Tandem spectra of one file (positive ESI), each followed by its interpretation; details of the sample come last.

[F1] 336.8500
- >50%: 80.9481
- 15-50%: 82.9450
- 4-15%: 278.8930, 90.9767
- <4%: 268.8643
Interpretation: Likely inorganic or metal-containing ion. Estimated probability 0.80. Observed at 7.6 min.

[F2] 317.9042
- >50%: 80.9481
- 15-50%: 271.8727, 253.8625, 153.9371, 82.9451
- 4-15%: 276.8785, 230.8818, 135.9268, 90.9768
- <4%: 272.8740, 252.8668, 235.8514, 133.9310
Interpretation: Likely inorganic or metal-containing ion. Estimated probability 0.80. Observed at 7.8 min.

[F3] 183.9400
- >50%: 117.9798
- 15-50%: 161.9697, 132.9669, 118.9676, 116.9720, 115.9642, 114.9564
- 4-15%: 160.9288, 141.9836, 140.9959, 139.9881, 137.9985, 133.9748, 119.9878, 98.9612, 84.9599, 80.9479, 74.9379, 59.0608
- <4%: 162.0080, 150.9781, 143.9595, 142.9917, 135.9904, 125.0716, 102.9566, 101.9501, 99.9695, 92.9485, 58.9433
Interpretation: Likely inorganic or metal-containing ion. Estimated probability 0.80. Observed at 7.9 min.

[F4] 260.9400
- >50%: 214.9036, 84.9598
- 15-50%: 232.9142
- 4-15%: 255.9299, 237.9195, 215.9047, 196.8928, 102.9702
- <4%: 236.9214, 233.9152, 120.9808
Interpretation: Likely inorganic or metal-containing ion. Estimated probability 0.80. Observed at 8.2 min.

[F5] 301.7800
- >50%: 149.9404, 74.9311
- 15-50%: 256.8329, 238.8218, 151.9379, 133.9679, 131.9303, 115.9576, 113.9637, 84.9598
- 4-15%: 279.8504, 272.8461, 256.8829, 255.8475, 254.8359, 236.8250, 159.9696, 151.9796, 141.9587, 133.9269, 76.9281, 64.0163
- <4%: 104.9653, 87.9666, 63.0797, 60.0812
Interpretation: Likely inorganic or metal-containing ion. Estimated probability 0.65. Observed at 8.7 min.

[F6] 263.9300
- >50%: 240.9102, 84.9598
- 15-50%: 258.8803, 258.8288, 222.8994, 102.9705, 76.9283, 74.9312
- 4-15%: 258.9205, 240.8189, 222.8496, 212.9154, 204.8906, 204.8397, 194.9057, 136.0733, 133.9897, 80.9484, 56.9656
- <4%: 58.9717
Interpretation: Likely inorganic or metal-containing ion. Estimated probability 0.80. Observed at 8.7 min.

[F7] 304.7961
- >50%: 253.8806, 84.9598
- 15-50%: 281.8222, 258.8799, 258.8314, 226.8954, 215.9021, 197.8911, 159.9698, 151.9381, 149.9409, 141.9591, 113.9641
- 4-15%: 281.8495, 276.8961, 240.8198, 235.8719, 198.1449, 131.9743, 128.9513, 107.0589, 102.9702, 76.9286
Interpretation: Likely inorganic or metal-containing ion. Estimated probability 0.65. Observed at 8.7 min.

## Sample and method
Source given for the study: environmental samples
MS platform: Q Exactive
Preparation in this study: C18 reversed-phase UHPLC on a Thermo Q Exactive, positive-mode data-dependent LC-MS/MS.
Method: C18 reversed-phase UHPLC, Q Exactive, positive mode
Title: EMP 500 Metabolomics
Keywords: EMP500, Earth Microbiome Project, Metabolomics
